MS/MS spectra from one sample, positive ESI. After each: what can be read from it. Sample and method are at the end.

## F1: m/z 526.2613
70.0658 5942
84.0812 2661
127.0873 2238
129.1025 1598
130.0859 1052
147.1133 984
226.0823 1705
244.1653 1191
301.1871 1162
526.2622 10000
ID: Likely formula C22H35N7O8 ([M+H]+, ion C22H36N7O8+). Likely class: Polypeptides. tR 1.8 min.
Peaks:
m/z 70.0658 C4H8N+
m/z 84.0812 C5H10N+
m/z 127.0873 C6H11N2O+
m/z 129.1025 C6H13N2O+
m/z 130.0859 C6H12NO2+
m/z 147.1133 C6H15N2O2+
m/z 226.0823 C9H12N3O4+
m/z 301.1871 C13H25N4O4+
m/z 526.2622 precursor

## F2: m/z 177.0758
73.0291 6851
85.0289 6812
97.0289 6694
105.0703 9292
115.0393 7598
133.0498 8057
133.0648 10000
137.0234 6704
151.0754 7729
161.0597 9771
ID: Likely formula C7H12O5 ([M+H]+, ion C7H13O5+). tR 1.9 min.

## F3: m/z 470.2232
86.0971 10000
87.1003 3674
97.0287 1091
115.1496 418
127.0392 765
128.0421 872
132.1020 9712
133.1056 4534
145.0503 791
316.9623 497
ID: Fragments with one fitting formula: 145.0503 C6H9O4+, 132.1020 C6H14NO2+, 127.0392 C6H7O3+, 97.0287 C5H5O2+, 86.0971 C5H12N+. Commonly read as 86.0971 (leucine or isoleucine immonium), though other structures fit. tR 1.9 min.

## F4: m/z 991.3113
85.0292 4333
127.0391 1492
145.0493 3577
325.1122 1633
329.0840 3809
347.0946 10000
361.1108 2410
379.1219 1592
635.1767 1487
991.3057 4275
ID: Fragments with one fitting formula: 127.0391 C6H7O3+. tR 2.3 min.

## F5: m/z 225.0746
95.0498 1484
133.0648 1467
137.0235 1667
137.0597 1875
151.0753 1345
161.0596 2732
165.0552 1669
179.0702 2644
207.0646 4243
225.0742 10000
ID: Precursor loses H2O to 207.0646, CH2O2 to 179.0702, C2H4O2 to 165.0552, CH2O2 + H2O to 161.0596. Fragments with one fitting formula: 133.0648 C9H9O+, 95.0498 C6H7O+. tR 2.3 min.

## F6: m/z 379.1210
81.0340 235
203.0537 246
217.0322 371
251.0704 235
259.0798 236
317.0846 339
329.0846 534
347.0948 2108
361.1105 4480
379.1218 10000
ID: Likely formula C13H24O11 ([M+Na]+, ion C13H24NaO11+). tR 2.3 min.
Peaks:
m/z 81.0340 C5H5O+
m/z 203.0537 C6H12NaO6+
m/z 217.0322 C6H10NaO7+
m/z 259.0798 C9H16NaO7+
m/z 317.0846 C11H18NaO9+ (C2H6O2 lost)
m/z 347.0948 C12H20NaO10+ (CH4O lost)
m/z 361.1105 C13H22NaO10+ (H2O lost)
m/z 379.1218 precursor

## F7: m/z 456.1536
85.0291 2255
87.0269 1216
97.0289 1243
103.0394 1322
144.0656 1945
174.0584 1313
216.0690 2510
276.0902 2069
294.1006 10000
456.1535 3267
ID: Tentative composition C17H30NO11S+. tR 2.5 min.
Peaks:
m/z 85.0291 C4H5O2+
m/z 87.0269 C4H7S+
m/z 97.0289 C5H5O2+
m/z 103.0394 C4H7O3+
m/z 144.0656 C6H10NO3+
m/z 174.0584 C7H12NO2S+
m/z 216.0690 C9H14NO3S+
m/z 276.0902 C11H18NO5S+
m/z 294.1006 C11H20NO6S+
m/z 456.1535 precursor

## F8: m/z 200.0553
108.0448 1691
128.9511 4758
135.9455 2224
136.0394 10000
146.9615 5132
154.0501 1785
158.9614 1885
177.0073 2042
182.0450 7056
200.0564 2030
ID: Likely formula C8H9NO5 ([M+H]+, ion C8H10NO5+). tR 2.6 min.
Peaks:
m/z 108.0448 C6H6NO+ (C2H4O4 lost)
m/z 136.0394 C7H6NO2+ (CH2O2 + H2O lost)
m/z 154.0501 C7H8NO3+ (CH2O2 lost)
m/z 182.0450 C8H8NO4+ (H2O lost)
m/z 200.0564 precursor

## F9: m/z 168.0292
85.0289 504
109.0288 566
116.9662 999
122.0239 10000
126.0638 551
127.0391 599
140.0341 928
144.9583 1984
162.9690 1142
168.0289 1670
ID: [M+H]+ of C7H5NO4; best candidate, uncertain: 2,6-Pyridinedicarboxylic acid, O=C(O)c1cccc(C(=O)O)n1. tR 2.6 min.
Peaks:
m/z 85.0289 C4H5O2+ (C3HNO2 lost)
m/z 109.0288 C6H5O2+ (CHNO2 lost)
m/z 122.0239 C6H4NO2+ (CH2O2 lost)
m/z 140.0341 C6H6NO3+ (CO lost)
m/z 168.0289 precursor
Chance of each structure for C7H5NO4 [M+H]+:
2,6-Pyridinedicarboxylic acid, O=C(O)c1cccc(C(=O)O)n1 (56%)
Lutidinic acid, O=C(O)c1ccnc(C(=O)O)c1 (6%)
Dinicotinic acid, O=C(O)c1cncc(C(=O)O)c1 (4%)
isocinchomeronic acid, O=C(O)c1ccc(C(=O)O)nc1 (3%)
something else (31%)

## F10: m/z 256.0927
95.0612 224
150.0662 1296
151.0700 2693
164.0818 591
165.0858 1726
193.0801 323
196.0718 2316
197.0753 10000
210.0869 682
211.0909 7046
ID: Tentative composition C10H14N3O5+. This ion alone may not settle the call. Much of the strong signal is not assigned to this ion. tR 2.6 min.

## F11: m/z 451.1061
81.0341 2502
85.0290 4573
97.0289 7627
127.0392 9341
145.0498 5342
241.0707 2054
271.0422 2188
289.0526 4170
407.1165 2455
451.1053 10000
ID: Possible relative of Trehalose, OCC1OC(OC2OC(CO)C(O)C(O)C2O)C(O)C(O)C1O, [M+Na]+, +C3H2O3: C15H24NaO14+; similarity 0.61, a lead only. Fragments with one fitting formula: 145.0498 C6H9O4+, 127.0392 C6H7O3+, 97.0289 C5H5O2+, 85.0290 C4H5O2+, 81.0341 C5H5O+. tR 2.7 min.

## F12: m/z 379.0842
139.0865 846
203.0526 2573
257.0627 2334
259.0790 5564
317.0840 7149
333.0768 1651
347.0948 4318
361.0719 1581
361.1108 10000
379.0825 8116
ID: Tentative composition C12H20NaO12+. tR 2.7 min.

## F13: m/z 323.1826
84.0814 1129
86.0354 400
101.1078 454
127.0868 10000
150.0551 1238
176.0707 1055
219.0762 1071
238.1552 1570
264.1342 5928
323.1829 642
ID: Tentative composition C14H23N6O3+. tR 2.8 min.
Peaks:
m/z 84.0814 C5H10N+
m/z 101.1078 C5H13N2+
m/z 127.0868 C6H11N2O+
m/z 150.0551 C8H8NO2+
m/z 176.0707 C10H10NO2+
m/z 219.0762 C11H11N2O3+
m/z 238.1552 C12H20N3O2+ (C2H3N3O lost)
m/z 264.1342 C13H18N3O3+ (CH5N3 lost)
m/z 323.1829 precursor

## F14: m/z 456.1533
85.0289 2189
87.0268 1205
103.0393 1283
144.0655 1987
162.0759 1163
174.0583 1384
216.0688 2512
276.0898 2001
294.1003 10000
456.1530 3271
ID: Tentative composition C17H30NO11S+. tR 2.9 min.
Peaks:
m/z 85.0289 C4H5O2+
m/z 87.0268 C4H7S+
m/z 103.0393 C4H7O3+
m/z 144.0655 C6H10NO3+
m/z 162.0759 C6H12NO4+
m/z 174.0583 C7H12NO2S+
m/z 216.0688 C9H14NO3S+
m/z 456.1530 precursor

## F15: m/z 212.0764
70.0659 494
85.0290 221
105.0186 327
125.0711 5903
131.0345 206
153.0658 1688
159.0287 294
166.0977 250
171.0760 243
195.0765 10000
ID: Tentative composition C6H14NO7+. This spectrum alone may not be enough to confirm it. Much of the strong signal is not assigned to this ion. tR 2.9 min.

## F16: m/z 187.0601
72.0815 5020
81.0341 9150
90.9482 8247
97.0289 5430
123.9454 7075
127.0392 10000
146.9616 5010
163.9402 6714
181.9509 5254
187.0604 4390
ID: The ion is C8H11O5+. Much of the strong signal is not assigned to this ion. tR 2.9 min.

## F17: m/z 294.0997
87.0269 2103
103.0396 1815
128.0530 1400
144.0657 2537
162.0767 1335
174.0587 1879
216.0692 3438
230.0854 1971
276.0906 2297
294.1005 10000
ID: Tentative composition C11H20NO6S+. tR 3.1 min.
Peaks:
m/z 87.0269 C4H7S+
m/z 103.0396 C4H7O3+
m/z 128.0530 C6H10NS+
m/z 144.0657 C6H10NO3+
m/z 162.0767 C6H12NO4+
m/z 174.0587 C7H12NO2S+
m/z 216.0692 C9H14NO3S+ (C2H6O3 lost)
m/z 230.0854 C10H16NO3S+ (CH2O2 + H2O lost)
m/z 276.0906 C11H18NO5S+ (H2O lost)
m/z 294.1005 precursor

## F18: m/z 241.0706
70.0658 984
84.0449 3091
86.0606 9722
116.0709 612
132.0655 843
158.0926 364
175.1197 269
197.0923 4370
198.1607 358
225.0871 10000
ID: Tentative composition C11H13O6+. This ion alone may not settle the call. Much of the strong signal is not assigned to this ion. tR 3.1 min.

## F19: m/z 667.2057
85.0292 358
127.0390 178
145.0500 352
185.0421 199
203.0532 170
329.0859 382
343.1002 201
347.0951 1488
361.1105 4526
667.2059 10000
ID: Formula candidates: C25H40NaO19+ (score 0.47, explains 81%). Fragments with one fitting formula: 145.0500 C6H9O4+. tR 3.3 min.

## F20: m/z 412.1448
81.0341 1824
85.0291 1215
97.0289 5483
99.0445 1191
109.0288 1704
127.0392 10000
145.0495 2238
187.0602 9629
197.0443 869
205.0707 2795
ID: Likely formula C15H22O12 ([M+NH4]+, ion C15H26NO12+). tR 3.5 min.
Peaks:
m/z 81.0341 C5H5O+
m/z 85.0291 C4H5O2+
m/z 97.0289 C5H5O2+
m/z 99.0445 C5H7O2+
m/z 109.0288 C6H5O2+
m/z 127.0392 C6H7O3+
m/z 145.0495 C6H9O4+
m/z 187.0602 C8H11O5+
m/z 197.0443 C9H9O5+
m/z 205.0707 C8H13O6+

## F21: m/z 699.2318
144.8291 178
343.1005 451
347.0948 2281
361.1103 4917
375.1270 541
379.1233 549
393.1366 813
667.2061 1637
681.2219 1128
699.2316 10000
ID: Tentative composition C26H44NaO20+. tR 3.5 min.

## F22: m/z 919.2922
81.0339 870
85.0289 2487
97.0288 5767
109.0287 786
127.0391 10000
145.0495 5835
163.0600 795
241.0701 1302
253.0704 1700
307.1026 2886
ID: Tentative composition C36H55O27+. tR 3.6 min.
Peaks:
m/z 81.0339 C5H5O+
m/z 85.0289 C4H5O2+
m/z 97.0288 C5H5O2+
m/z 109.0287 C6H5O2+
m/z 127.0391 C6H7O3+
m/z 145.0495 C6H9O4+
m/z 163.0600 C6H11O5+
m/z 253.0704 C12H13O6+
m/z 307.1026 C12H19O9+

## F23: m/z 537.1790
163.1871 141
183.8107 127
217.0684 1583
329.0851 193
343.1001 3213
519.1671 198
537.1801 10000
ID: Tentative composition C20H34NaO15+. Likely class: Organooxygen compounds. tR 3.8 min.
Peaks:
m/z 217.0684 C7H14NaO6+
m/z 329.0851 C12H18NaO9+
m/z 343.1001 C13H20NaO9+
m/z 537.1801 precursor

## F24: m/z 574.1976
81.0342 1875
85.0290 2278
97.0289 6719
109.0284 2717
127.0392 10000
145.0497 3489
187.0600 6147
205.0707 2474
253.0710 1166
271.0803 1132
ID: Tentative composition C21H36NO17+. tR 3.8 min.
Peaks:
m/z 81.0342 C5H5O+
m/z 85.0290 C4H5O2+
m/z 97.0289 C5H5O2+
m/z 109.0284 C6H5O2+
m/z 127.0392 C6H7O3+
m/z 145.0497 C6H9O4+
m/z 187.0600 C8H11O5+
m/z 205.0707 C8H13O6+
m/z 253.0710 C12H13O6+

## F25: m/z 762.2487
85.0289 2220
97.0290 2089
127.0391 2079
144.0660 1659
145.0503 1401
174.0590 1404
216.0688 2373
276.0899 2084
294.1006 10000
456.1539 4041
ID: Fragments with one fitting formula: 145.0503 C6H9O4+, 144.0660 C6H10NO3+, 127.0391 C6H7O3+, 97.0290 C5H5O2+, 85.0289 C4H5O2+. tR 3.8 min.

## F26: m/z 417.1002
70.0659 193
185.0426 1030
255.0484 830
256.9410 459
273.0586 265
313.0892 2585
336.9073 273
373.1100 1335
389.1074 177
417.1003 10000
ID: Tentative composition C15H22NaO12+. tR 3.9 min.

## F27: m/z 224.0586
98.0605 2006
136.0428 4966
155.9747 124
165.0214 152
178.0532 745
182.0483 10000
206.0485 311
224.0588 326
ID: Tentatively N-acetyl-methionine sulfone, CC(=O)NC(CCS(C)(=O)=O)C(=O)O or a related isomer (C7H13NO5S, [M+H]+). Likely class: Carboxylic acids and derivatives. tR 3.9 min.
Peaks:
m/z 98.0605 C5H8NO+
m/z 136.0428 C4H10NO2S+ (C3H4O3 lost)
m/z 178.0532 C6H12NO3S+ (CH2O2 lost)
m/z 182.0483 C5H12NO4S+ (C2H2O lost)
m/z 224.0588 precursor
Chance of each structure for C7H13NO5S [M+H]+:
N-acetyl-methionine sulfone, CC(=O)NC(CCS(C)(=O)=O)C(=O)O (41%)
something else (59%)

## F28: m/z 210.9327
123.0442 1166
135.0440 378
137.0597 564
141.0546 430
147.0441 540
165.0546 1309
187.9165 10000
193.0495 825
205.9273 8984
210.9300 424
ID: Likely inorganic or metal-containing ion. tR 4.0 min.

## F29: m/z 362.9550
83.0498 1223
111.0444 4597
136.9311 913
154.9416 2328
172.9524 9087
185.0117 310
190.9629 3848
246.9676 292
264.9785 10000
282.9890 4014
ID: Likely inorganic or metal-containing ion. tR 4.0 min.

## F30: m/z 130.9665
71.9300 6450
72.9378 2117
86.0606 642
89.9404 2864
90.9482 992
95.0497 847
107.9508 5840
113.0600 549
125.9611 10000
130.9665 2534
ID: Likely inorganic or metal-containing ion. tR 4.1 min.

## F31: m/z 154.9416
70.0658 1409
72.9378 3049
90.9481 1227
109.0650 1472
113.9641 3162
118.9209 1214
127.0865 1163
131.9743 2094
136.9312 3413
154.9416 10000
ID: Precursor loses H2O to 136.9312, 2 H2O to 118.9209. tR 4.2 min.

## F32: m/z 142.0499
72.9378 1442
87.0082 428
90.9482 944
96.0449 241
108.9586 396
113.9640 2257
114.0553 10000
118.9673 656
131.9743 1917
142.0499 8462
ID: Tentative composition C6H8NO3+. tR 4.2 min.
Peaks:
m/z 87.0082 C3H3O3+ (C3H5N lost)
m/z 114.0553 C5H8NO2+ (CO lost)
m/z 142.0499 precursor

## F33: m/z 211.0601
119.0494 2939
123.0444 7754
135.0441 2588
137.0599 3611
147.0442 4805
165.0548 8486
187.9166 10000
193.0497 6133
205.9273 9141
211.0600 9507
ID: Likely formula C10H10O5 ([M+H]+, ion C10H11O5+). tR 4.5 min.
Peaks:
m/z 119.0494 C8H7O+ (C2H4O4 lost)
m/z 123.0444 C7H7O2+ (C3H4O3 lost)
m/z 135.0441 C8H7O2+ (C2H4O3 lost)
m/z 137.0599 C8H9O2+ (C2H2O3 lost)
m/z 147.0442 C9H7O2+ (CH2O2 + H2O lost)
m/z 165.0548 C9H9O3+ (CH2O2 lost)
m/z 193.0497 C10H9O4+ (H2O lost)
m/z 211.0600 precursor
Chance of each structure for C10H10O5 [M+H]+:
O=CC1C2C3OC4OC5OC(O3)C2C5C41 (7%)
CC12OC3OC4OC(O1)C1C4C(=O)C3C12 (5%)
something else (88%)

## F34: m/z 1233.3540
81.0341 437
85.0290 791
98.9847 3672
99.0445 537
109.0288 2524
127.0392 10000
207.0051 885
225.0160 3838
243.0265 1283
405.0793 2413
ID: Fragments with one fitting formula: 127.0392 C6H7O3+, 109.0288 C6H5O2+, 99.0445 C5H7O2+, 85.0290 C4H5O2+. tR 4.5 min.

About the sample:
Source given for the study: Streptomyces
MS platform: Q Exactive
Project: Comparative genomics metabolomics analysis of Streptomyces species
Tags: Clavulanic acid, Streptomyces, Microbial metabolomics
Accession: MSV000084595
